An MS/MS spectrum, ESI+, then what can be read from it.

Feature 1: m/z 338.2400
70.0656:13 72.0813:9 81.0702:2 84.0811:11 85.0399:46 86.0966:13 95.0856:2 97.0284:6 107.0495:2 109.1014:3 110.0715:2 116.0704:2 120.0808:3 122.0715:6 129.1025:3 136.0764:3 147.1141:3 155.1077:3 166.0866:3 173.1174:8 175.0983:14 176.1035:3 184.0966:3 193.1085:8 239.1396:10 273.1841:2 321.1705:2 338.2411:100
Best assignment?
Formula candidates: C13H32N5O5+ 0.11. Small ions: 155.1077 C9H15O2+, 136.0764 C8H10NO+, 120.0808 C8H10N+, 109.1014 C8H13+, 86.0966 C5H12N+, 85.0399 C3H5N2O+, 84.0811 C5H10N+, 72.0813 C4H10N+, 70.0656 C4H8N+. Observed at 114 s.

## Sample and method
Source: Rattus norvegicus
Instrument: Q Exactive
Study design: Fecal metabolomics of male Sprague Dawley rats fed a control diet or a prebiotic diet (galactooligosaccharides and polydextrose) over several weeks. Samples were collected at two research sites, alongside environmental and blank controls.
Material: feces
Title: ONR RatStudy
Tags: Sleep Deprivation
